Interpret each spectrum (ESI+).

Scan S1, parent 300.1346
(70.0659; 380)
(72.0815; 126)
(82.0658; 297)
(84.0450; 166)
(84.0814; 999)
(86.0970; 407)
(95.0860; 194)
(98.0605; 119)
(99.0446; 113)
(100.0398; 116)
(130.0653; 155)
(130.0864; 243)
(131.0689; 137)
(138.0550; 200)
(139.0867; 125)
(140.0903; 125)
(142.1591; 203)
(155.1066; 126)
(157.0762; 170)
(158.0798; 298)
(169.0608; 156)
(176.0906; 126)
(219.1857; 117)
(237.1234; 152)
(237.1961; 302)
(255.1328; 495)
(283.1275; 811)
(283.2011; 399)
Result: Best ion formula, uncertain: C16H18N3O3+. This ion alone may not settle the call. Retention 8.5 min.
Assigned peaks: 169.0608 C7H9N2O3+; 157.0762 C10H9N2+; 139.0867 C7H11N2O+; 138.0550 C7H8NO2+; 130.0864 C6H12NO2+; 130.0653 C9H8N+; 100.0398 C4H6NO2+; 99.0446 C5H7O2+; 98.0605 C5H8NO+; 95.0860 C7H11+; 86.0970 C5H12N+; 84.0814 C5H10N+; 84.0450 C4H6NO+; 82.0658 C5H8N+; 72.0815 C4H10N+; 70.0659 C4H8N+

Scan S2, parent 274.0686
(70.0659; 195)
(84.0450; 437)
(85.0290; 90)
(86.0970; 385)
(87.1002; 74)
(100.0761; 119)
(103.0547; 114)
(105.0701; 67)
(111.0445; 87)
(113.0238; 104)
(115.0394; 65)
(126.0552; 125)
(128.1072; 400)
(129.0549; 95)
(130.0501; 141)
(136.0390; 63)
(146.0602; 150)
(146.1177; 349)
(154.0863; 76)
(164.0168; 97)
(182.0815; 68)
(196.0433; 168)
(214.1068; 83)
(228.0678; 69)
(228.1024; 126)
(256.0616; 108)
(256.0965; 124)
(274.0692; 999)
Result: Best ion formula, uncertain: C12H13NNaO5+. This ion alone may not settle the call. Retention 8.5 min.
Assigned peaks: 274.0692 C12H13NNaO5+ precursor; 182.0815 C9H12NO3+; 154.0863 C8H12NO2+; 146.0602 C9H8NO+; 136.0390 C7H6NO2+; 130.0501 C5H8NO3+; 129.0549 C6H9O3+; 126.0552 C6H8NO2+; 115.0394 C5H7O3+; 113.0238 C5H5O3+; 111.0445 C6H7O2+; 105.0701 C8H9+; 103.0547 C8H7+; 100.0761 C5H10NO+; 85.0290 C4H5O2+; 84.0450 C4H6NO+; 70.0659 C4H8N+

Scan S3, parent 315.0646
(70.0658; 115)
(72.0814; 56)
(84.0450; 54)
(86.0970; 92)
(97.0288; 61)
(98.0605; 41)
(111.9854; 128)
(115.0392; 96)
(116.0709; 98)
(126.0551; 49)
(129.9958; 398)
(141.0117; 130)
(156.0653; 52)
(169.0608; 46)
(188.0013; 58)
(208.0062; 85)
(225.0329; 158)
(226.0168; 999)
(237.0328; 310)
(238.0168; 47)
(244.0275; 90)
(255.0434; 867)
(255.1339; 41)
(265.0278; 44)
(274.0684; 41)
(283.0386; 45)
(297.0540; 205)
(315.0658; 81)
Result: Best ion formula, uncertain: C12H15N2O6S+. Retention 8.5 min.
Assigned peaks: 315.0658 C12H15N2O6S+ precursor; 297.0540 C12H13N2O5S+; 283.0386 C11H11N2O5S+; 265.0278 C11H9N2O4S+; 255.0434 C10H11N2O4S+; 244.0275 C9H10NO5S+; 238.0168 C10H8NO4S+; 237.0328 C10H9N2O3S+; 226.0168 C9H8NO4S+; 225.0329 C9H9N2O3S+; 208.0062 C9H6NO3S+; 188.0013 C6H6NO4S+; 169.0608 C7H9N2O3+; 156.0653 C7H10NO3+; 141.0117 C5H5N2OS+; 129.9958 C4H4NO2S+; 126.0551 C6H8NO2+; 116.0709 C5H10NO2+; 115.0392 C5H7O3+; 111.9854 C4H2NOS+; 98.0605 C5H8NO+; 97.0288 C5H5O2+; 84.0450 C4H6NO+; 72.0814 C4H10N+; 70.0658 C4H8N+

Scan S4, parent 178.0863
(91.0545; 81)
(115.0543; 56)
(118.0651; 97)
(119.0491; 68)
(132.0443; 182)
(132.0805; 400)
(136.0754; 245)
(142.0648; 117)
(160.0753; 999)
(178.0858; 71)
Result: Ion C10H12NO2+, likely [M+H]+ of C10H11NO2; structure open. Retention 8.5 min.
Structure candidates for C10H11NO2 [M+H]+, most likely first: 3-(2-hydroxyethyl)-1,3-dihydroindol-2-one, O=C1Nc2ccccc2C1CCO 9%; 3-hydroxy-1,3,4,5-tetrahydro-1-benzazepin-2-one, O=C1Nc2ccccc2CCC1O 8%; 3a-Hydroxyfuroindoline, OC12CCOC1Nc1ccccc12 4%; CC1c2ccccc2NC(=O)C1O (in silico) 3%; none of these 76%
Assigned peaks: 178.0858 C10H12NO2+ precursor; 160.0753 C10H10NO+; 142.0648 C10H8N+; 136.0754 C8H10NO+; 132.0805 C9H10N+; 132.0443 C8H6NO+; 119.0491 C8H7O+; 118.0651 C8H8N+; 115.0543 C9H7+; 91.0545 C7H7+

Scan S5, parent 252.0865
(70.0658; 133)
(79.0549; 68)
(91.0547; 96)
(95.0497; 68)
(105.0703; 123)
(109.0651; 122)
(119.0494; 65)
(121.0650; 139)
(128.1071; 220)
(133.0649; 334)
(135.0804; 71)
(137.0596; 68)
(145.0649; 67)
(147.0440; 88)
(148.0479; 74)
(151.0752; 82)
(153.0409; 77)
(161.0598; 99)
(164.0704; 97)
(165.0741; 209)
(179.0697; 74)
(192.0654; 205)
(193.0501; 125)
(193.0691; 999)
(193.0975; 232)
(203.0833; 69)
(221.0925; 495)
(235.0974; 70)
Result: The ion is C12H14NO5+. This ion alone may not settle the call. Much of the strong signal is not assigned to this ion. Retention 8.5 min.

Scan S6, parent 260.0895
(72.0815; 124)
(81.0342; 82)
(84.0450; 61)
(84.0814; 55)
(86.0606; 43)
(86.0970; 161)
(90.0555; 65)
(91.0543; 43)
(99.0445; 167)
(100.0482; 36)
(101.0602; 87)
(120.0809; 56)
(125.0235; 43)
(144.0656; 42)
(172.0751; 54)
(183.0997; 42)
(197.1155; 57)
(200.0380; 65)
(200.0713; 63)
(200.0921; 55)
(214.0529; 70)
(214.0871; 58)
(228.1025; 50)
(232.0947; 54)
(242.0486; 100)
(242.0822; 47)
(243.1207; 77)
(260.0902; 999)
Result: Best ion formula, uncertain: C12H15NNaO4+. This ion alone may not settle the call. Retention 8.6 min.
Assigned peaks: 260.0902 C12H15NNaO4+ precursor; 232.0947 C11H15NNaO3+; 200.0921 C9H14NO4+; 200.0713 C12H10NO2+; 144.0656 C6H10NO3+; 125.0235 C6H5O3+; 120.0809 C8H10N+; 101.0602 C5H9O2+; 99.0445 C5H7O2+; 91.0543 C7H7+; 90.0555 C3H8NO2+; 86.0970 C5H12N+; 86.0606 C4H8NO+; 84.0814 C5H10N+; 84.0450 C4H6NO+; 81.0342 C5H5O+; 72.0815 C4H10N+

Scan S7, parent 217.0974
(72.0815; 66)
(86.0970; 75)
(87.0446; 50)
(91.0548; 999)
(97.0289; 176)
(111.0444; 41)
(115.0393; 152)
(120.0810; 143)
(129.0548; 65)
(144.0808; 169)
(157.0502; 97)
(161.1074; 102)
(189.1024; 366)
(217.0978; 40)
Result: Tentatively Cyclo-(dehydroAla-Phe), C=C1NC(=O)C(Cc2ccccc2)NC1=O (C12H12N2O2, [M+H]+). Retention 8.6 min.
Structure candidates for C12H12N2O2 [M+H]+, most likely first: Cyclo-(dehydroAla-Phe), C=C1NC(=O)C(Cc2ccccc2)NC1=O 58%; none of these 42%
Assigned peaks: 217.0978 C12H13N2O2+ precursor; 189.1024 C11H13N2O+; 161.1074 C10H13N2+; 144.0808 C10H10N+; 120.0810 C8H10N+; 111.0444 C6H7O2+; 97.0289 C5H5O2+; 91.0548 C7H7+; 87.0446 C4H7O2+

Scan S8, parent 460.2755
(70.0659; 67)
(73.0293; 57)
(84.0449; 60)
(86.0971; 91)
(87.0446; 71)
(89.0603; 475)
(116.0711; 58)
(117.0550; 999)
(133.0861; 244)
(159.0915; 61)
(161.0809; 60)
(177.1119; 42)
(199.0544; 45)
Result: Tentatively COC(=O)COCCOCCOCCOCCOCCOCCOCCOCCO (C19H38O11, [M+NH4]+). Retention 8.6 min.
Structure candidates for C19H38O11 [M+NH4]+, most likely first: COC(=O)COCCOCCOCCOCCOCCOCCOCCOCCO 53%; O=C(O)CCOCCOCCOCCOCCOCCOCCOCCOCCO 15%; none of these 32%
Assigned peaks: 177.1119 C8H17O4+; 161.0809 C7H13O4+; 133.0861 C6H13O3+; 117.0550 C5H9O3+; 89.0603 C4H9O2+; 87.0446 C4H7O2+; 73.0293 C3H5O2+

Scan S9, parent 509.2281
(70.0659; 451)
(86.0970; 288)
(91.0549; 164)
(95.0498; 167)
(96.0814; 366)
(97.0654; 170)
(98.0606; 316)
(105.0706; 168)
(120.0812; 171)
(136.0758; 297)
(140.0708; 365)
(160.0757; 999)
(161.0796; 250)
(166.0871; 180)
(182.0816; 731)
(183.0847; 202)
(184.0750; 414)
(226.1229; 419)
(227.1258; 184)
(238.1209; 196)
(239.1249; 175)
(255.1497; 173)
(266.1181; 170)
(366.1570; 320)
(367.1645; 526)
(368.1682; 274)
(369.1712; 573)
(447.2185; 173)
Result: By mass alone: 166.0871 C9H12NO2+, 160.0757 C10H10NO+, 140.0708 C7H10NO2+, 136.0758 C8H10NO+, 120.0812 C8H10N+, 105.0706 C8H9+, 98.0606 C5H8NO+, 97.0654 C6H9O+, 96.0814 C6H10N+, 95.0498 C6H7O+, 91.0549 C7H7+, 86.0970 C5H12N+. Retention 8.6 min.

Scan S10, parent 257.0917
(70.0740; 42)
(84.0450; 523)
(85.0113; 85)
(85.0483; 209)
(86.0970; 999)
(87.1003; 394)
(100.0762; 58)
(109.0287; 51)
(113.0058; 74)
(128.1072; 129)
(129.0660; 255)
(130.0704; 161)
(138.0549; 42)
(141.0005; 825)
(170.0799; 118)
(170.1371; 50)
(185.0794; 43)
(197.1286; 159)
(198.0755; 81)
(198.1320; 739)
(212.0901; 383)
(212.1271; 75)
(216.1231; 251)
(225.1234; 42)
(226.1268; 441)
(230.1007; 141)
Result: The ion is C14H13N2O3+. This scan alone may not settle the call. Much of the strong signal is not assigned to this ion. Retention 8.6 min.

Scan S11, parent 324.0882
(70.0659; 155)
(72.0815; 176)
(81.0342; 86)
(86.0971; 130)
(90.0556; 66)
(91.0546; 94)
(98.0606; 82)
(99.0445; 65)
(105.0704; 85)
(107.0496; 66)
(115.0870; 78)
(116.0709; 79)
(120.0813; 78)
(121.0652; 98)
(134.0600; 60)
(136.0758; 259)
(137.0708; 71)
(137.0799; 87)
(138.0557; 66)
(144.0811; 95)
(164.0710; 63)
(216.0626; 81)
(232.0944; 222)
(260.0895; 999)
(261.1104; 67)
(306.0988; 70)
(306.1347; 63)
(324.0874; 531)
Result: By mass alone: 144.0811 C10H10N+, 138.0557 C7H8NO2+, 136.0758 C8H10NO+, 134.0600 C8H8NO+, 121.0652 C8H9O+, 120.0813 C8H10N+, 116.0709 C5H10NO2+, 115.0870 C5H11N2O+, 107.0496 C7H7O+, 105.0704 C8H9+, 99.0445 C5H7O2+, 98.0606 C5H8NO+, 91.0546 C7H7+, 90.0556 C3H8NO2+, 86.0971 C5H12N+. Retention 8.6 min.

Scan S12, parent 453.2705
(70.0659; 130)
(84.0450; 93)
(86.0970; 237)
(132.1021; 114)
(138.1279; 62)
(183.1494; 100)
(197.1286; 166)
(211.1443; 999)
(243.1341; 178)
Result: Best ion formula, uncertain: C22H37N4O6+. Retention 8.6 min.
Assigned peaks: 243.1341 C11H19N2O4+; 211.1443 C11H19N2O2+; 197.1286 C10H17N2O2+; 183.1494 C10H19N2O+; 138.1279 C9H16N+; 132.1021 C6H14NO2+; 86.0970 C5H12N+; 84.0450 C4H6NO+; 70.0659 C4H8N+

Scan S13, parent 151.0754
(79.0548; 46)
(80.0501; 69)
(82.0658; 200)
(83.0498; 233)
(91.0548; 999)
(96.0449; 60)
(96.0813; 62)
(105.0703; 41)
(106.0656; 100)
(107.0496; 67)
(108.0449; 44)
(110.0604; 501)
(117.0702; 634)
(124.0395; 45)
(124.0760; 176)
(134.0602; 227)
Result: Ion C9H11O2+, likely [M+H]+ of C9H10O2; structure open. Retention 8.6 min.

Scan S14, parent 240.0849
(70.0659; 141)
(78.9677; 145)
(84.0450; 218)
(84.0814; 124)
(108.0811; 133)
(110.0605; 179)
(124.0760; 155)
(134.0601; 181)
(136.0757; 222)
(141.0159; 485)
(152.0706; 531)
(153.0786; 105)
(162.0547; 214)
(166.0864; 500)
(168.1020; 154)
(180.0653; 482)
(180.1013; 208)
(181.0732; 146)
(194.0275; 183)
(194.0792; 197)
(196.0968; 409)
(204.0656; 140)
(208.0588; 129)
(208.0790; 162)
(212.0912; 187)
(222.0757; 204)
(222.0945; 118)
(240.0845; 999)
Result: Mass differences fit H2O to 222.0757, CO to 212.0912, CH2O2 to 194.0792, C2H4O2 to 180.0653. By mass alone: 152.0706 C8H10NO2+, 136.0757 C8H10NO+, 134.0601 C8H8NO+, 124.0760 C7H10NO+, 110.0605 C6H8NO+, 108.0811 C7H10N+, 84.0814 C5H10N+, 84.0450 C4H6NO+. Ranked ion formulas (unconfirmed): C9H15NNaO5+ (score 0.10, explains 52%). Retention 8.6 min.

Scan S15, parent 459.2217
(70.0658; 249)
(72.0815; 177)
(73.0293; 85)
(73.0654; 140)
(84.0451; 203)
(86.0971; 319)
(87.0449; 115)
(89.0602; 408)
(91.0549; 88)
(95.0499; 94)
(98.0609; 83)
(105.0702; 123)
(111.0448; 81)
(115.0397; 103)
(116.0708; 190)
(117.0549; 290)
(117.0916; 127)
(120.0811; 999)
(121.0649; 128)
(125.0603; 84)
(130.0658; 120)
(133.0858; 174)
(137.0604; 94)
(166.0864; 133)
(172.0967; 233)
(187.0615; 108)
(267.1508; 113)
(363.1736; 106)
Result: By mass alone: 137.0604 C8H9O2+, 133.0858 C6H13O3+, 130.0658 C9H8N+, 125.0603 C7H9O2+, 121.0649 C8H9O+, 120.0811 C8H10N+, 117.0916 C6H13O2+, 117.0549 C5H9O3+, 116.0708 C5H10NO2+, 115.0397 C5H7O3+, 111.0448 C6H7O2+, 105.0702 C8H9+, 91.0549 C7H7+, 89.0602 C4H9O2+, 86.0971 C5H12N+, 73.0654 C4H9O+. Retention 8.7 min.

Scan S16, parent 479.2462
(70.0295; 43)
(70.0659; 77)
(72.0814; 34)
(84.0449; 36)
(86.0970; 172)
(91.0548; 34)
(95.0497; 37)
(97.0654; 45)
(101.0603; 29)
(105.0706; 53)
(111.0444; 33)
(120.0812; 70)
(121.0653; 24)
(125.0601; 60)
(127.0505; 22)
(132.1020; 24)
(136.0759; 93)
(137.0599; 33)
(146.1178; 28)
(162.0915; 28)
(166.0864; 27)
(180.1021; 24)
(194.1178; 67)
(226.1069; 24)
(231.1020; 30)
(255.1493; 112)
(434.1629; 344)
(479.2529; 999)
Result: By mass alone: 162.0915 C10H12NO+, 146.1178 C7H16NO2+, 136.0759 C8H10NO+, 132.1020 C6H14NO2+, 127.0505 C5H7N2O2+, 125.0601 C7H9O2+, 121.0653 C8H9O+, 120.0812 C8H10N+, 111.0444 C6H7O2+, 105.0706 C8H9+, 101.0603 C5H9O2+, 97.0654 C6H9O+, 95.0497 C6H7O+, 91.0548 C7H7+, 86.0970 C5H12N+, 84.0449 C4H6NO+, 72.0814 C4H10N+. Retention 8.7 min.

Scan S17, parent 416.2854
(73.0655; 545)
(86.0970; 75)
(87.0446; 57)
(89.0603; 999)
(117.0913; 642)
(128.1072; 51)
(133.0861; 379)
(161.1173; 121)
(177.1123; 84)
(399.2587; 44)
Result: Likely 3,6,9,12,15,18,21,24-octaoxahexacosan-1-ol, CCOCCOCCOCCOCCOCCOCCOCCOCCO (C18H38O9, [M+NH4]+). Class: Organooxygen compounds. Retention 8.7 min.
Structure candidates for C18H38O9 [M+NH4]+, most likely first: 3,6,9,12,15,18,21,24-octaoxahexacosan-1-ol, CCOCCOCCOCCOCCOCCOCCOCCOCCO 74%; none of these 26%
Assigned peaks: 177.1123 C8H17O4+; 161.1173 C8H17O3+ (piece *CCOCCOCCOCC); 133.0861 C6H13O3+; 117.0913 C6H13O2+ (piece *CCOCCOCC); 89.0603 C4H9O2+; 87.0446 C4H7O2+; 73.0655 C4H9O+ (piece *CCOCC)

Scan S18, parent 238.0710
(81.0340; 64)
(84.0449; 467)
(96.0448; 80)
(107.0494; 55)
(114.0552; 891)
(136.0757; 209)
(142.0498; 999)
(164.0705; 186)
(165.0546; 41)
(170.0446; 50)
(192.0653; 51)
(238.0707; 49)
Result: Tentatively O=C(CN1C(=O)CCC1C(=O)O)c1ccco1 (C11H11NO5, [M+H]+). Retention 8.7 min.
Structure candidates for C11H11NO5 [M+H]+, most likely first: O=C(CN1C(=O)CCC1C(=O)O)c1ccco1 67%; none of these 33%
Assigned peaks: 238.0707 C11H12NO5+ precursor; 192.0653 C10H10NO3+; 170.0446 C7H8NO4+; 165.0546 C9H9O3+; 164.0705 C9H10NO2+; 142.0498 C6H8NO3+; 136.0757 C8H10NO+; 114.0552 C5H8NO2+; 107.0494 C7H7O+; 96.0448 C5H6NO+; 84.0449 C4H6NO+; 81.0340 C5H5O+

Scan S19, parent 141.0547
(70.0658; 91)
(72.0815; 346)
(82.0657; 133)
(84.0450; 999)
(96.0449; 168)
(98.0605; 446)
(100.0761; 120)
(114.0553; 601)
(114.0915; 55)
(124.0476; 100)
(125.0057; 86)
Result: The ion is C7H9O3+. This scan alone may not settle the call. Much of the strong signal is not assigned to this ion. Retention 8.7 min.

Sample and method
Source given for the study: Streptomyces
MS platform: Q Exactive
Run details: extract: methanol; genotype: wild type
Study: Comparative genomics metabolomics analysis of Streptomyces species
